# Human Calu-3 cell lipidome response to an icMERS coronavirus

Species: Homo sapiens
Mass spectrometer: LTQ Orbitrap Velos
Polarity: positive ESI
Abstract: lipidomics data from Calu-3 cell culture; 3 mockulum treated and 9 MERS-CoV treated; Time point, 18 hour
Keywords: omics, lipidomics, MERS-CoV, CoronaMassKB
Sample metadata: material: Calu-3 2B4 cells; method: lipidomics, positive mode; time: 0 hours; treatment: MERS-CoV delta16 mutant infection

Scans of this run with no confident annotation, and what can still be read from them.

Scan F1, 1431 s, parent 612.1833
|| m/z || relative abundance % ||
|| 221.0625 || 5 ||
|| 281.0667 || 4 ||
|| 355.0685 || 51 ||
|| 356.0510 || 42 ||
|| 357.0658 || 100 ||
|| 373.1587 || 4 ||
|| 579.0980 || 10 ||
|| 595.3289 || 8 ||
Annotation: Likely siloxane background ion. A better scan would help confirm this. Estimated probability 0.93.

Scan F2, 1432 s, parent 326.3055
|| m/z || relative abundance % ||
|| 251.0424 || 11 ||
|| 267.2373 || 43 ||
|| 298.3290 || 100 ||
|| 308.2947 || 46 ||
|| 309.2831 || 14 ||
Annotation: Composition C20H40NO2+; not identified further. Much of the strong signal is not assigned to this ion.

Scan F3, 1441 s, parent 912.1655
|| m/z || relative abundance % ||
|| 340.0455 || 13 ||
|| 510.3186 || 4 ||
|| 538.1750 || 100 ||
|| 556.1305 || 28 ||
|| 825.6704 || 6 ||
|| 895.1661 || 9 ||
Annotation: Tentatively 3-Hydroxy-3-methylglutaryl-CoA, CC(O)(CC(=O)O)CC(=O)SCCNC(=O)CCNC(=O)C(O)C(C)(C)COP(=O)(O)OP(=O)(O)OCC1OC(n2cnc3c(N)ncnc32)C(O)C1OP(=O)(O)O or a related isomer (C27H44N7O20P3S, [M+H]+). Estimated probability 0.57.
Candidates for C27H44N7O20P3S [M+H]+, with the chance of each: 33% 3-Hydroxy-3-methylglutaryl-CoA, CC(O)(CC(=O)O)CC(=O)SCCNC(=O)CCNC(=O)C(O)C(C)(C)COP(=O)(O)OP(=O)(O)OCC1OC(n2cnc3c(N)ncnc32)C(O)C1OP(=O)(O)O; 7% 3-Hydroxyadipyl-CoA, CC(C)(COP(=O)(O)OP(=O)(O)OCC1OC(n2cnc3c(N)ncnc32)C(O)C1OP(=O)(O)O)C(O)C(=O)NCCC(=O)NCCSC(=O)CC(O)CCC(=O)O; 3% 2-hydroxyadipoyl-CoA, CC(C)(COP(=O)(O)OP(=O)(O)OCC1OC(n2cnc3c(N)ncnc32)C(O)C1OP(=O)(O)O)C(O)C(=O)NCCC(=O)NCCSC(=O)C(O)CCCC(=O)O; 57% none of these

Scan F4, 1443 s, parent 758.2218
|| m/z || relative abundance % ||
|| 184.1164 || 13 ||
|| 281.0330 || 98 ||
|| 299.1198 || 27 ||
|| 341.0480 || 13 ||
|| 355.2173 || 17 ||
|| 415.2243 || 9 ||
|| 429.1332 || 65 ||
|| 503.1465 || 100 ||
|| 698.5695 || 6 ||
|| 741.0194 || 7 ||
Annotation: Likely siloxane background ion. A better scan would help confirm this. Estimated probability 0.93.

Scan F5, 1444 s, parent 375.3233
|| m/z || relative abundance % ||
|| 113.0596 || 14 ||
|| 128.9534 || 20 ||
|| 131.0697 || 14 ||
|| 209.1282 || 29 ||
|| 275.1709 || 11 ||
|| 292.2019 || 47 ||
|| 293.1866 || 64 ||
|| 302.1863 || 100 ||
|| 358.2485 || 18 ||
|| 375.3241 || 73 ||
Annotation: Ion formula probably C23H44NaO2+. This ion alone may not settle the call. Much of the strong signal is not assigned to this ion.

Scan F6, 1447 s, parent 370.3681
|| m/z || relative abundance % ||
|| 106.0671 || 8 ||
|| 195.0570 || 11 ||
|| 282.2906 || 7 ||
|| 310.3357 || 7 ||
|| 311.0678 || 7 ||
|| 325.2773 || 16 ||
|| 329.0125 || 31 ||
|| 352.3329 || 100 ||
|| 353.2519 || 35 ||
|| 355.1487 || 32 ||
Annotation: Ion formula probably C23H48NO2+.

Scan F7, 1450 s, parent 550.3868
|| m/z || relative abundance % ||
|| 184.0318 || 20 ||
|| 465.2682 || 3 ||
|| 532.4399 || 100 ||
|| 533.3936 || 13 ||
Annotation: Ion formula probably C28H57NO7P+. Much of the strong signal is not assigned to this ion.

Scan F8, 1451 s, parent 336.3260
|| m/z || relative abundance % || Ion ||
|| 95.0852 || 16 || C7H11+ ||
|| 97.1010 || 11 || C7H13+ ||
|| 109.1010 || 14 || C8H13+ ||
|| 121.1014 || 9 || C9H13+ ||
|| 123.1170 || 10 || C9H15+ ||
|| 128.1069 || 12 || C7H14NO+ ||
|| 135.1173 || 9 || C10H15+ ||
|| 301.2892 || 58 || C22H37+ loss of H2O + NH3 ||
|| 319.2997 || 98 || C22H39O+ loss of NH3 ||
|| 336.3256 || 100 || precursor ||
Annotation: Composition C22H42NO+; not identified further. Estimated probability 0.99.

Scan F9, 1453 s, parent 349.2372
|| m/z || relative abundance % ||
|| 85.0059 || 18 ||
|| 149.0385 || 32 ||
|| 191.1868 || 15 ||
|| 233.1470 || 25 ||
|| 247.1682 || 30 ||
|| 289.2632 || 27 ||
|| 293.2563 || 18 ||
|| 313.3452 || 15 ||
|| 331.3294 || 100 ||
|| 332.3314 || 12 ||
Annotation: Ion formula probably C21H33O4+. Much of the strong signal is not assigned to this ion.

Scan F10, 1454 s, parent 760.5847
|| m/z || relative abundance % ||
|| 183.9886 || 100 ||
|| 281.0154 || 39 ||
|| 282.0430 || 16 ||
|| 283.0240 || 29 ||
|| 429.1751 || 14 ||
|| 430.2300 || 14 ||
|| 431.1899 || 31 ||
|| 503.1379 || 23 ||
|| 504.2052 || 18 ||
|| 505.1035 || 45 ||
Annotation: Composition C42H83NO8P+; not identified further.

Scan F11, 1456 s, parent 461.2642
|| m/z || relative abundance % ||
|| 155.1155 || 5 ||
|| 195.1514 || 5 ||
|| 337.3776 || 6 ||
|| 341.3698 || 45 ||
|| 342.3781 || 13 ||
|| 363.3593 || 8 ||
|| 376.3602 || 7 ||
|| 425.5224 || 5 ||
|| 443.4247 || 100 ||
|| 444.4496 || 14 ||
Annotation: Composition C21H43NaO7P+; not identified further. A better scan would help confirm this. Much of the strong signal is not assigned to this ion.

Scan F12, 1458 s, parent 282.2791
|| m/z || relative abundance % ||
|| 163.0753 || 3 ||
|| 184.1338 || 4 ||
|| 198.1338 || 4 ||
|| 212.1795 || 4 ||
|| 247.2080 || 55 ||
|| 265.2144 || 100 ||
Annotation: Ion formula probably C18H36NO+. A better scan would help confirm this. Much of the strong signal is not assigned to this ion.

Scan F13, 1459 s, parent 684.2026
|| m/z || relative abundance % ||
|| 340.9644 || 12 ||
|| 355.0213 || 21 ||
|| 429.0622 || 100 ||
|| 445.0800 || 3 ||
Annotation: Likely siloxane background ion. A better scan would help confirm this. Estimated probability 0.93.

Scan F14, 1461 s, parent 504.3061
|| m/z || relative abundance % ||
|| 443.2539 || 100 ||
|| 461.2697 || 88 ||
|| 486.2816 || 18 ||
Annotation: Composition C23H48NNaO7P+; not identified further. A better scan would help confirm this. Much of the strong signal is not assigned to this ion.

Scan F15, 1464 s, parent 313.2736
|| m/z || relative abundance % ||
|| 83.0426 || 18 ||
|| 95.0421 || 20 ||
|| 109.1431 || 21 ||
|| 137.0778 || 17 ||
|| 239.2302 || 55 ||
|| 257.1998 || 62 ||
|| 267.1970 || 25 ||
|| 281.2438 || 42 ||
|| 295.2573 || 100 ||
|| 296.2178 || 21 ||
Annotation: Composition C19H37O3+; not identified further. A better scan would help confirm this. Much of the strong signal is not assigned to this ion.
